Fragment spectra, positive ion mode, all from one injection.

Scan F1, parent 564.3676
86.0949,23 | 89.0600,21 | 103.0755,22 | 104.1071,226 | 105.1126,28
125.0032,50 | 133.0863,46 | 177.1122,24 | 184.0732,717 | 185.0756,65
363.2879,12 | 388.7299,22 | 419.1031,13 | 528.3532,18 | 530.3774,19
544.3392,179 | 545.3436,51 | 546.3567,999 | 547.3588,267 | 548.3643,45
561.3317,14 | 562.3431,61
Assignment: Precursor loses H2O to 546.3567. Fragment formulas: 546.3567 C28H53NO7P+, 184.0732 C5H15NO4P+, 104.1071 C5H14NO+. Probably PC 20:1, C28H54NO8P, as [M+H]+. Observed at 6.8 min.

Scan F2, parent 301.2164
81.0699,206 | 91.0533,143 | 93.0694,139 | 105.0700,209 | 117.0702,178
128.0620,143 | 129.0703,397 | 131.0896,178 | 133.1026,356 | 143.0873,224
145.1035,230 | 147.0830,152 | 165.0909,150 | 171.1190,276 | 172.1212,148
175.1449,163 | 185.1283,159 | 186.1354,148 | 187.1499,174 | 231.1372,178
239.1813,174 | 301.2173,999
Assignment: Peaks explained: 129.0703 C10H9+, 105.0700 C8H9+. Composition C20H29O2+; not identified further. Observed at 6.8 min.

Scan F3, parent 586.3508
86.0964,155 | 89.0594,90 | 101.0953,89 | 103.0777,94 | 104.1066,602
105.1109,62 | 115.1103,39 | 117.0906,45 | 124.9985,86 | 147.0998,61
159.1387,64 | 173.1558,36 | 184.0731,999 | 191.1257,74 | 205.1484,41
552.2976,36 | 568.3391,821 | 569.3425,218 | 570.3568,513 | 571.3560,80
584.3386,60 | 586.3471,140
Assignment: Precursor loses H2O to 568.3391. Main product ions: 568.3391 C30H51NO7P+, 184.0731 C5H15NO4P+, 104.1066 C5H14NO+, 86.0964 C5H12N+. C30H53NO8P+; most likely C30H52NO8P as [M+H]+. No structure assigned. Class: Glycerophospholipids. Observed at 6.8 min.

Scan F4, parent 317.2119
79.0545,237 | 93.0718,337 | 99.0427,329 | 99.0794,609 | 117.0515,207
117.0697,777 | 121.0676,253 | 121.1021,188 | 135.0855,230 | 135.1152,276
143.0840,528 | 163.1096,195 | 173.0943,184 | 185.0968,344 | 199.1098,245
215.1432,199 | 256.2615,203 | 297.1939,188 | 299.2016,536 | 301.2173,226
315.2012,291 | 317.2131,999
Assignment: Precursor loses H2O to 299.2016. Main product ions: 299.2016 C20H27O2+, 215.1432 C15H19O+, 185.0968 C13H13O+, 121.1021 C9H13+, 117.0697 C9H9+, 79.0545 C6H7+. C20H29O3+; most likely C20H28O3 as [M+H]+. No structure assigned. Observed at 6.8 min.

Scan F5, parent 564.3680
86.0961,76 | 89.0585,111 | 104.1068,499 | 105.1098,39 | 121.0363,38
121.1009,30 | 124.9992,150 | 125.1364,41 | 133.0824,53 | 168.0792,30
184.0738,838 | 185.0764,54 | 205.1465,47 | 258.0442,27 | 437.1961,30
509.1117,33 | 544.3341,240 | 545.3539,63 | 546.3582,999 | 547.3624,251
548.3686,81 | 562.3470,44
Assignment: Precursor loses H2O to 546.3582. Assigned ions: 184.0738 C5H15NO4P+, 124.9992 C2H6O4P+, 104.1068 C5H14NO+. Composition C28H55NO8P+; not identified further. Observed at 6.8 min.

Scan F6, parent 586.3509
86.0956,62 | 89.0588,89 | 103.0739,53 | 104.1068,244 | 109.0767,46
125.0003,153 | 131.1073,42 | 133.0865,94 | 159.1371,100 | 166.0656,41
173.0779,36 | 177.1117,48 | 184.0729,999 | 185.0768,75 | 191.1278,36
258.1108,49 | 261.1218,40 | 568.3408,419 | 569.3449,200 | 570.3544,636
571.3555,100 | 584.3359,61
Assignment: Precursor loses H2O to 568.3408. Assigned ions: 568.3408 C30H51NO7P+, 184.0729 C5H15NO4P+. C30H53NO8P+; most likely C30H52NO8P as [M+H]+. No structure assigned. Class: Glycerophospholipids. Observed at 6.8 min.

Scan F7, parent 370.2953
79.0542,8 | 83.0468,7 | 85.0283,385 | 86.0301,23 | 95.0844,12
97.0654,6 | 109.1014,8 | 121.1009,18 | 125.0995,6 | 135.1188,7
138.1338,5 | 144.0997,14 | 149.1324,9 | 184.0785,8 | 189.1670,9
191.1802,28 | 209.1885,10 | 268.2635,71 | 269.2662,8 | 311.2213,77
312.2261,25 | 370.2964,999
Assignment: Precursor loses C3H9N to 311.2213. Main product ions: 311.2213 C18H31O4+, 268.2635 C17H34NO+, 191.1802 C14H23+, 121.1009 C9H13+, 85.0283 C4H5O2+. Tentatively the lipid CAR 14:1 (C21H40NO4, [M]+). Observed at 6.9 min.

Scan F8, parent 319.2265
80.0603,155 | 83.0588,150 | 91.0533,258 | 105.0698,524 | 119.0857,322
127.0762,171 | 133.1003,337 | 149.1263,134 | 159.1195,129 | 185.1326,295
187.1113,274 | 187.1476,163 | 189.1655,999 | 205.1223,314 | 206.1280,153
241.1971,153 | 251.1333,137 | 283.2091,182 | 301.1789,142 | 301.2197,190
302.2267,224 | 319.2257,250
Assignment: Main product ions: 205.1223 C13H17O2+, 133.1003 C10H13+, 119.0857 C9H11+, 105.0698 C8H9+. Tentative composition C20H31O3+. Observed at 6.9 min.

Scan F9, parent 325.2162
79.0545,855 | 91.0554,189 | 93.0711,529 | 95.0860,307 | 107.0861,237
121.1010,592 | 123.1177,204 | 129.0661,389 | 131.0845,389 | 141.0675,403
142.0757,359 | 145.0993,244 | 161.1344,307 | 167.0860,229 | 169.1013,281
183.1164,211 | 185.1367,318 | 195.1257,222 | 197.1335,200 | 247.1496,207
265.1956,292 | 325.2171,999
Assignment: Precursor loses C2H4O2 to 265.1956. Fragment formulas: 265.1956 C20H25+, 121.1010 C9H13+, 95.0860 C7H11+, 79.0545 C6H7+. Composition C22H29O2+; not identified further. Observed at 6.9 min.

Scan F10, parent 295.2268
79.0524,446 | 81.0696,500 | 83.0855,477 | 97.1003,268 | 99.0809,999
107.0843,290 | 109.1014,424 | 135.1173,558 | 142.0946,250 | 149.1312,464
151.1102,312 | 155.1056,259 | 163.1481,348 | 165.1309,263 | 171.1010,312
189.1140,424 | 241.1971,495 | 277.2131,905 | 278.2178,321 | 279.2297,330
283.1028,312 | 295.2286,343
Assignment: Peaks explained: 163.1481 C12H19+, 135.1173 C10H15+, 109.1014 C8H13+, 99.0809 C6H11O+, 83.0855 C6H11+, 81.0696 C6H9+. Composition C18H31O3+; not identified further. Observed at 6.9 min.

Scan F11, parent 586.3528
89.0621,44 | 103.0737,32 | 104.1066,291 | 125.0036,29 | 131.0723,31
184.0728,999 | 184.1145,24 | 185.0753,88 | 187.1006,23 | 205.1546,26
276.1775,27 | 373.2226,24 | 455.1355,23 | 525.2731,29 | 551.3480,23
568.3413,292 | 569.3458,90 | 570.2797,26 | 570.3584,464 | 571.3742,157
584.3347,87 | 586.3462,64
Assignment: Precursor loses H2O to 568.3413. C30H53NO8P+; most likely C30H52NO8P as [M+H]+. No structure assigned. Class: Glycerophospholipids. This scan alone may not settle the call. Observed at 6.9 min.

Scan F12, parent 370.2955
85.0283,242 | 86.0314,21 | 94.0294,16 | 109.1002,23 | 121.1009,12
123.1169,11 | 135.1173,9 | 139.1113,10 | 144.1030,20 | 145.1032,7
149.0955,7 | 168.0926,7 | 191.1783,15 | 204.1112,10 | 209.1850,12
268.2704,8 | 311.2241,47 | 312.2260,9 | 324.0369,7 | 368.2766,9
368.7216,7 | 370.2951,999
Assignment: Composition C21H40NO4+; not identified further. This scan alone may not settle the call. Observed at 6.9 min.

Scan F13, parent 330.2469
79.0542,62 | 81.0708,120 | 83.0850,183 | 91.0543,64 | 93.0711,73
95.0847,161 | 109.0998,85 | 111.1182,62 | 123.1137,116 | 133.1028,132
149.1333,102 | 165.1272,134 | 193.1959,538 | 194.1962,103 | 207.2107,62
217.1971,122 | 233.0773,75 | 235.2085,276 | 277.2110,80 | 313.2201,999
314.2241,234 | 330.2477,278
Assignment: Precursor loses NH3 to 313.2201. Tentative composition C18H36NO2S+. This scan alone may not settle the call. Observed at 6.9 min.

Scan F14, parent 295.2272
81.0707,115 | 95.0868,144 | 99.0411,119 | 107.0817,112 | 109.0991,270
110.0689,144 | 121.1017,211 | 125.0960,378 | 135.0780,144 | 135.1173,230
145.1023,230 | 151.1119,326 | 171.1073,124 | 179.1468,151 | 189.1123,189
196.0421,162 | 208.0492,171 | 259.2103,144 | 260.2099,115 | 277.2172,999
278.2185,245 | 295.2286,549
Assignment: Precursor loses H2O to 277.2172. Fragment formulas: 277.2172 C18H29O2+, 151.1119 C10H15O+, 125.0960 C8H13O+. Composition C18H31O3+; not identified further. Observed at 6.9 min.

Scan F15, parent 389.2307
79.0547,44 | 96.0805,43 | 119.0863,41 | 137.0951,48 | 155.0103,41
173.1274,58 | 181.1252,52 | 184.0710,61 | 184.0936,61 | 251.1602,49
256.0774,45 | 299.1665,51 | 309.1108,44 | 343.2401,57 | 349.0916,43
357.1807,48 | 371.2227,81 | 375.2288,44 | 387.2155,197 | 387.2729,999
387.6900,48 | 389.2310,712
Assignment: Tentative composition C21H34NaO5+. This scan alone may not settle the call. Observed at 6.9 min.

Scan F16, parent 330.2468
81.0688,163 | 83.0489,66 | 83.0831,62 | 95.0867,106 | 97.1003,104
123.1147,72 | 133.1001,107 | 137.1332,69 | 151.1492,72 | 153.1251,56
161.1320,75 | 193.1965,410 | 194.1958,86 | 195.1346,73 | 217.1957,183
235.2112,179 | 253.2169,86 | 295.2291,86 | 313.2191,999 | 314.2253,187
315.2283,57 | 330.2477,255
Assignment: Precursor loses NH3 to 313.2191. Tentative composition C18H36NO2S+. This scan alone may not settle the call. Observed at 6.9 min.

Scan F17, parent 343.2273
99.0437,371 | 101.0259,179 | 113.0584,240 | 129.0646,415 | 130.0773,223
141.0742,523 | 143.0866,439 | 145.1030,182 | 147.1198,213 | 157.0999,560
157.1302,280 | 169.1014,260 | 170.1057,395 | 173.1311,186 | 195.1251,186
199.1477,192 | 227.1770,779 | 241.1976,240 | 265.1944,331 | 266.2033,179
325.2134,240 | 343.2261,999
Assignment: Main product ions: 143.0866 C11H11+, 99.0437 C5H7O2+. Tentative composition C22H31O3+. Observed at 6.9 min.

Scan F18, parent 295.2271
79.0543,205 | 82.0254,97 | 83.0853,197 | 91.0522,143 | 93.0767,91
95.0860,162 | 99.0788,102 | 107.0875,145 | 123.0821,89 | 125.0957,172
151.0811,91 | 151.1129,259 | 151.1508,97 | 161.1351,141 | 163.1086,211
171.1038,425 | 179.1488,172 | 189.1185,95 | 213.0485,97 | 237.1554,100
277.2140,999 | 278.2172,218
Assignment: Assigned ions: 125.0957 C8H13O+, 95.0860 C7H11+, 83.0853 C6H11+, 79.0543 C6H7+. Composition C18H31O3+; not identified further. Observed at 6.9 min.

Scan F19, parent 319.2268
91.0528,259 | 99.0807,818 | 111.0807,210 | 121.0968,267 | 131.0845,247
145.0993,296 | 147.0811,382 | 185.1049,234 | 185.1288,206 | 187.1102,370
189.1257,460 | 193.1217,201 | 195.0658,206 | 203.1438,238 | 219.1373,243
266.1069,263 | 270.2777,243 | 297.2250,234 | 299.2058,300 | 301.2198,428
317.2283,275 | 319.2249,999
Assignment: Low-mass fragments fit 111.0807 C7H11O+, 99.0807 C6H11O+. No formula scored well. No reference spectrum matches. Observed at 7.0 min.

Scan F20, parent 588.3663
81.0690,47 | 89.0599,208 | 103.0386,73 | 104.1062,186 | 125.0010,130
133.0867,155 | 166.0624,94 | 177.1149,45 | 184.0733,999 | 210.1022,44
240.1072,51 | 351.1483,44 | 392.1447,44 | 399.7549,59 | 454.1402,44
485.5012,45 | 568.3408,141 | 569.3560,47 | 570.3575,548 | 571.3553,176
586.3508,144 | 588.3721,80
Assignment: Assigned ions: 570.3575 C30H53NO7P+, 184.0733 C5H15NO4P+. Probably PC 22:3, C30H54NO8P, as [M+H]+. Observed at 7.0 min.

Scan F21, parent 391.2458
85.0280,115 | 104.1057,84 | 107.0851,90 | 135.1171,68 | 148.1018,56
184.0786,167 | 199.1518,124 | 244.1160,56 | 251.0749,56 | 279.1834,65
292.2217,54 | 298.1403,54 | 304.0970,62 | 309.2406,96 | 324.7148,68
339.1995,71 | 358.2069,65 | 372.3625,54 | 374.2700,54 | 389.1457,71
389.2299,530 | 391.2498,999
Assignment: Low-mass fragments fit 135.1171 C10H15+, 107.0851 C8H11+, 85.0280 C4H5O2+. No formula scored well. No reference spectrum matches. Observed at 7.0 min.

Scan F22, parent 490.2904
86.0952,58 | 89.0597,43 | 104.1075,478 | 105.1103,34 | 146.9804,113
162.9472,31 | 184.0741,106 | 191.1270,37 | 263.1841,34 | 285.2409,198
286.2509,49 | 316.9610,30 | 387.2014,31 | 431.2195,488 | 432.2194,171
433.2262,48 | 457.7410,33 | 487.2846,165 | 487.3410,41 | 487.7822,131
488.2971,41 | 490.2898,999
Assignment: Peaks explained: 104.1075 C5H14NO+, 89.0597 C4H9O2+. Tentatively the lipid LPC 14:0 (C22H46NO7P, [M+Na]+). Observed at 7.0 min.

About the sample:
Sample origin: Homo sapiens
Instrument: maXis 4G
Preparation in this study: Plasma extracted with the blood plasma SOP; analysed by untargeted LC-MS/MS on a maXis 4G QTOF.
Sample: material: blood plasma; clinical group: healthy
Project: Nobel twin study blood plasma
Accession: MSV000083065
